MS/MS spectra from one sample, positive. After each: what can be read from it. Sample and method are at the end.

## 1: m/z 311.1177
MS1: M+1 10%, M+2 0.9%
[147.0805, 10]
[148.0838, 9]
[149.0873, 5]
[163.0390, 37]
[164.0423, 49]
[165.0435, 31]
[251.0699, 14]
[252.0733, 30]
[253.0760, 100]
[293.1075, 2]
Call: Tentative composition C19H17O4+. What was isolated is the M+2 isotope of that ion. Observed at 3.2 min.

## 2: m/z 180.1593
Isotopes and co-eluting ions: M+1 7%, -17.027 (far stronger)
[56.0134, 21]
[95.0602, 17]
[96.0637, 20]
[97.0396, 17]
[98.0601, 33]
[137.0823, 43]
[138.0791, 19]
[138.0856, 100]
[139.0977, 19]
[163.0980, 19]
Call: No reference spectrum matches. Formula: undetermined. Observed at 3.2 min.

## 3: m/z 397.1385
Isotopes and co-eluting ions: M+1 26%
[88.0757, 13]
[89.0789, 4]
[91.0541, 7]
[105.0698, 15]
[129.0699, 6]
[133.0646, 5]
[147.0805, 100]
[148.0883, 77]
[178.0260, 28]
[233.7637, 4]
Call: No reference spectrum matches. Formula candidates: C21H21N2O6+ 0.76. Top candidate: [M+H]+ of C21H20N2O6. Assuming C21H21N2O6+: assigned ions: 147.0805 C10H11O+, 133.0646 C9H9O+, 129.0699 C10H9+, 105.0698 C8H9+, 91.0541 C7H7+, 88.0757 C4H10NO+. Observed at 3.2 min.

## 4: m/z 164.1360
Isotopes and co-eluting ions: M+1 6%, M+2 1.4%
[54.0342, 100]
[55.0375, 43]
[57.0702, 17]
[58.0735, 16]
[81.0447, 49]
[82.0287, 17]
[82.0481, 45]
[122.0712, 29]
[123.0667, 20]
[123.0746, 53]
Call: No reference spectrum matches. Formula: undetermined. Observed at 3.3 min.

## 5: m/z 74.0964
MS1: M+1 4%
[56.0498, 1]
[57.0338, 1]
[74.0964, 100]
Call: The ion is C4H12N+. Observed at 3.3 min.

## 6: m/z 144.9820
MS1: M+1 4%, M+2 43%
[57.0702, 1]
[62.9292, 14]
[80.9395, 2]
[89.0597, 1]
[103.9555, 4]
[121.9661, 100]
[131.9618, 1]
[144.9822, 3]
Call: Reads as inorganic or metal-containing ion. A better scan would help confirm this. (p = 0.78). Observed at 3.5 min.

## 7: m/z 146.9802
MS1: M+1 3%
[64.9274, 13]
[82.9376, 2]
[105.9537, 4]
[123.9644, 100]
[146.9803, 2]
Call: Probably not a sample metabolite as such: magnesium adduct ion, MgC2H4N2O2Cl+. (p = 0.69). Observed at 3.6 min.

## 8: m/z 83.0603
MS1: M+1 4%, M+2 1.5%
[54.0342, 1]
[55.0545, 26]
[56.0134, 4]
[56.0498, 78] [C3H6N+ loss of HCN]
[83.0603, 100] [C4H7N2+ (precursor)]
Call: Likely formula C4H6N2 ([M+H]+, ion C4H7N2+). A better scan would help confirm this. (p = 0.80). Observed at 3.7 min.
Candidates for C4H6N2 [M+H]+, with the chance of each: Fomepizole, Cc1cn[nH]c1: 0.28; 4-methylimidazole, Cc1cnc[nH]1: 0.05; 2-Methylimidazole, Cc1ncc[nH]1: 0.05; none of these: 0.62

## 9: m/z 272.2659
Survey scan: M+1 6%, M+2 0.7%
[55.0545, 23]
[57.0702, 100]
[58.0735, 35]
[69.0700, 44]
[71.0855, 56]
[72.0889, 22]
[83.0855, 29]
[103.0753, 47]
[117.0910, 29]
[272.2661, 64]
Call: Likely formula C17H34O2 ([M+H]+, ion C17H35O2+). Likely class: Fatty Acyls. What was isolated is the M+1 isotope of that ion. (p = 0.92). Observed at 3.7 min.

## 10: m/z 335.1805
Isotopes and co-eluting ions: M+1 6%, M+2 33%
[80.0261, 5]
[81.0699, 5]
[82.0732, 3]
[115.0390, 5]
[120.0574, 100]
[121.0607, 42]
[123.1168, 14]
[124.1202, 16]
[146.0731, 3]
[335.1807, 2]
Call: Likely formula C16H28ClNO4 ([M+H]+, ion C16H29ClNO4+). What was isolated is the M+1 isotope of that ion. (p = 0.71). Observed at 3.7 min.

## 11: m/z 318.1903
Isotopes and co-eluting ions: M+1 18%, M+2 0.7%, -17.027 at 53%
[55.0181, 24] [C3H3O+]
[113.0596, 100] [C6H9O2+]
Call: Likely formula C15H24O6 ([M+NH4]+, ion C15H28NO6+). (p = 0.92). Observed at 3.7 min.
Candidates for C15H24O6 [M+NH4]+, with the chance of each: 2-[2-(2-prop-2-enoyloxypropoxy)propoxy]propyl prop-2-enoate, C=CC(=O)OCC(C)OCC(C)OCC(C)OC(=O)C=C: 0.23; C=CC(=O)OCC(C)OCC(C)OC(C)COC(=O)C=C: 0.17; C=CC(=O)OC(C)COCC(C)OCC(C)OC(=O)C=C: 0.10; 3-[3-(3-prop-2-enoyloxypropoxy)propoxy]propyl prop-2-enoate, C=CC(=O)OCCCOCCCOCCCOC(=O)C=C: 0.04; none of these: 0.46

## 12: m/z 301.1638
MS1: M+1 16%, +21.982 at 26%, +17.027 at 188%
[55.0182, 48] [C3H3O+]
[113.0597, 100] [C6H9O2+]
Call: Tentative composition C15H25O6+. (p = 0.66). Observed at 3.8 min.
Candidates for C15H24O6 [M+H]+, with the chance of each: 2-[2-(2-prop-2-enoyloxypropoxy)propoxy]propyl prop-2-enoate, C=CC(=O)OCC(C)OCC(C)OCC(C)OC(=O)C=C: 0.30; C=CC(=O)OCC(C)OCC(C)OC(C)COC(=O)C=C: 0.17; C=CC(=O)OC(C)COCC(C)OCC(C)OC(=O)C=C: 0.04; none of these: 0.49

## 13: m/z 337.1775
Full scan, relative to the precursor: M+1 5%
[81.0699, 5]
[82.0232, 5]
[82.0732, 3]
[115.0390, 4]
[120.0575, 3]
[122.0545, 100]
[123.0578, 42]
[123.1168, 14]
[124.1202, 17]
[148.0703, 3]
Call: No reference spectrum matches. Formula: undetermined. Small ions: 123.1168 C9H15+, 81.0699 C6H9+. Observed at 3.8 min.

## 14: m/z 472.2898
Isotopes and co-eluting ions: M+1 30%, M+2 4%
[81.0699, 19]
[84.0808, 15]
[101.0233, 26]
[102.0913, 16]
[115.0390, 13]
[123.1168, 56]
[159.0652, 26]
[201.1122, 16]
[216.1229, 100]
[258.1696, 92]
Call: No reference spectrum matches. Formula candidates: C24H42NO8+ 0.56. Assuming C24H42NO8+: main product ions: 258.1696 C13H24NO4+, 216.1229 C10H18NO4+, 201.1122 C10H17O4+, 159.0652 C7H11O4+, 123.1168 C9H15+, 115.0390 C5H7O3+, 101.0233 C4H5O3+, 81.0699 C6H9+. Observed at 3.8 min.

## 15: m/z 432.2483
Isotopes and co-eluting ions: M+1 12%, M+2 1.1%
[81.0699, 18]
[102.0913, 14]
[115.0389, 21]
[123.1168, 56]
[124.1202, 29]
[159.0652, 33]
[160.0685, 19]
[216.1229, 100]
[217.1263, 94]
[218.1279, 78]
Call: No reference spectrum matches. Formula: undetermined. Small ions: 159.0652 C7H11O4+, 123.1168 C9H15+, 115.0389 C5H7O3+, 102.0913 C5H12NO+, 81.0699 C6H9+. Observed at 3.8 min.

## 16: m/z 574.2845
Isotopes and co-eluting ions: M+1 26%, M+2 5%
[81.0699, 18] [C6H9+]
[84.0808, 16] [C5H10N+]
[99.0440, 13] [C5H7O2+]
[102.0913, 13] [C5H12NO+]
[115.0390, 15] [C5H7O3+]
[123.1168, 46] [C9H15+]
[159.0652, 100] [C7H11O4+]
[216.1229, 92] [C10H18NO4+]
[242.1383, 5] [C12H20NO4+]
[360.1647, 43] [C16H26NO8+]
Call: Tentative composition C27H44NO12+. (p = 0.78). Observed at 3.8 min.

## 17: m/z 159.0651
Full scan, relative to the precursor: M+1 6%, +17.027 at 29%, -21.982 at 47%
[55.0182, 3]
[72.0444, 2]
[87.0441, 1]
[99.0441, 100] [C5H7O2+ loss of C2H4O2]
[115.0390, 2]
[131.0856, 1]
[144.0936, 1]
[159.0653, 25] [C7H11O4+ (precursor)]
Call: Tentative composition C7H11O4+. (p = 0.53). Observed at 3.9 min.

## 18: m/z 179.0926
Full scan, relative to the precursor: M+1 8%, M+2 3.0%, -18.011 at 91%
[56.0134, 21] [C2H2NO+]
[95.0604, 21] [C5H7N2+ loss of C3H4N2O]
[97.0397, 18] [C4H5N2O+ loss of C4H6N2]
[109.1012, 6]
[121.1012, 22]
[133.1013, 7]
[137.0823, 100] [C6H9N4+ loss of C2H2O]
[137.0962, 26]
[161.0961, 8]
[179.0929, 20] [C8H11N4O+ (precursor)]
Call: Tentative composition C8H11N4O+. (p = 0.86). Observed at 3.9 min.

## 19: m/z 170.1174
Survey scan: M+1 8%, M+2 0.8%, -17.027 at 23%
[55.0546, 12] [C4H7+]
[59.0494, 4] [C3H7O+]
[70.0652, 3]
[83.0491, 100] [C5H7O+ loss of C4H9NO]
[86.0600, 22] [C4H8NO+ loss of C5H8O]
[92.0495, 3]
[111.0917, 10]
[114.0550, 21] [C5H8NO2+ loss of C4H8]
[128.0706, 3]
[170.1174, 7] [C9H16NO2+ (precursor)]
Call: Likely formula C9H15NO2 ([M+H]+, ion C9H16NO2+). (p = 0.77). Observed at 4.0 min.

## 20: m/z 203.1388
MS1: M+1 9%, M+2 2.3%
[56.0498, 5] [C3H6N+]
[59.0494, 3]
[74.0600, 100] [C3H8NO+]
[87.0440, 5] [C4H7O2+]
[112.0757, 9] [C6H10NO+ loss of C3H9NO2]
[113.0835, 3]
[123.1168, 8]
[140.1070, 11] [C8H14NO+ loss of CH5NO2]
[155.1305, 9]
[203.1390, 93] [C9H19N2O3+ (precursor)]
Call: Tentative composition C9H19N2O3+. (p = 0.68). Observed at 4.0 min.

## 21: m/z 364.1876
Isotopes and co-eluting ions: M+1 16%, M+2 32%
[80.0261, 4]
[81.0699, 5] [C6H9+]
[101.0234, 2]
[120.0575, 100] [C5H11ClN+]
[123.1168, 19] [C9H15+]
[145.0496, 4]
[146.0731, 4]
[364.1879, 1] [C17H31ClNO5+ (precursor)]
Call: Likely formula C17H30ClNO5 ([M+H]+, ion C17H31ClNO5+). (p = 0.77). Observed at 4.0 min.
Candidates for C17H30ClNO5 [M+H]+, with the chance of each: CC1(C)CC(OC(=O)CCC(=O)OCCO)CC(C)(C)N1CCCl (in silico): 0.18; none of these: 0.82

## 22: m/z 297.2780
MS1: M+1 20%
[57.0702, 69] [C4H9+]
[69.0700, 100] [C5H9+]
[71.0856, 52] [C5H11+]
[81.0699, 62] [C6H9+]
[83.0855, 85] [C6H11+]
[95.0855, 64] [C7H11+]
[97.1012, 75] [C7H13+]
[121.1012, 64] [C9H13+]
[135.1169, 66] [C10H15+]
[149.1325, 43] [C11H17+]
Call: Tentatively the lipid FA 18:1 methyl ester (C19H36O2, [M+H]+). (p = 0.65). Observed at 4.0 min.

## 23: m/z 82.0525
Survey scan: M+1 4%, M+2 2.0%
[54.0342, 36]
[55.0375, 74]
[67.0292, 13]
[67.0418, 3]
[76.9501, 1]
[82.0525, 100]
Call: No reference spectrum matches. Formula: undetermined. Small ions: 67.0292 C3H3N2+, 54.0342 C3H4N+. Observed at 4.1 min.

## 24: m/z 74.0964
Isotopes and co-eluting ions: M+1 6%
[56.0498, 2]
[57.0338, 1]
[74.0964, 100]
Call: The ion is C4H12N+. Observed at 4.1 min.

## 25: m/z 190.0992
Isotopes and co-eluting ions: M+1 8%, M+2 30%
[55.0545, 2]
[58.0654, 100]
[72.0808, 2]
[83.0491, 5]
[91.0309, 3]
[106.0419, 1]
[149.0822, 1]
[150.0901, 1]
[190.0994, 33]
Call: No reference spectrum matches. Formula candidates: C9H17ClNO+ 0.12. Small ions: 58.0654 C3H8N+. Observed at 4.1 min.

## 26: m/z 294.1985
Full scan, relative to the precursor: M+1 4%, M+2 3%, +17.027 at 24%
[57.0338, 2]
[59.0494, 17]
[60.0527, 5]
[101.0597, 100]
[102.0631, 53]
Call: Likely formula C14H28O6 ([M+H]+, ion C14H29O6+). What was isolated is the M+1 isotope of that ion. (p = 0.92). Observed at 4.1 min.

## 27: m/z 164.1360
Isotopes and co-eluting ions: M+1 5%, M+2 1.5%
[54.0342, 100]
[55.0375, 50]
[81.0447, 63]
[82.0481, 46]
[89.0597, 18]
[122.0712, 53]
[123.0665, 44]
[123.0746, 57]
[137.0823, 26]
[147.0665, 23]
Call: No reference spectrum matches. Formula: undetermined. Observed at 4.3 min.

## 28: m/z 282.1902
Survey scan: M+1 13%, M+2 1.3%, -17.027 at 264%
[57.0337, 3]
[59.0494, 100] [C3H7O+]
[73.0284, 8] [C3H5O2+]
[84.0444, 3]
[87.0441, 84] [C4H7O2+]
[101.0597, 5] [C5H9O2+]
[103.0753, 40] [C5H11O2+]
[123.0805, 3]
[133.0648, 8] [C9H9O+]
[166.0976, 6]
Call: Likely formula C12H24O6 ([M+NH4]+, ion C12H28NO6+). (p = 0.76). Observed at 4.3 min.

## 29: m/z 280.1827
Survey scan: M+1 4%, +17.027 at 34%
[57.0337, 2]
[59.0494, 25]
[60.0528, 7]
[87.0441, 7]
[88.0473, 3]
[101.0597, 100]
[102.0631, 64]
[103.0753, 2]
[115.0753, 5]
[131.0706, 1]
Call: Likely formula C13H26O6 ([M+H]+, ion C13H27O6+). What was isolated is the M+1 isotope of that ion. (p = 0.77). Observed at 4.3 min.

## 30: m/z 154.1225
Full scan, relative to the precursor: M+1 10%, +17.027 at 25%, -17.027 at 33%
[70.0652, 13] [C4H8N+ loss of C5H8O]
[72.0444, 8] [C3H6NO+ loss of C6H10]
[72.0808, 7] [C4H10N+ loss of C5H6O]
[83.0491, 26] [C5H7O+ loss of C4H9N]
[98.0601, 3]
[109.1013, 3]
[112.0757, 16] [C6H10NO+ loss of C3H6]
[112.1121, 100] [C7H14N+ loss of C2H2O]
[126.1278, 3]
[154.1227, 78] [C9H16NO+ (precursor)]
Call: Tentative composition C9H16NO+. (p = 0.78). Observed at 4.3 min.

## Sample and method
Mass spectrometer: Thermo Exactive Plus Orbitrap
Sample: run type: blank; method: HILIC, positive mode
Data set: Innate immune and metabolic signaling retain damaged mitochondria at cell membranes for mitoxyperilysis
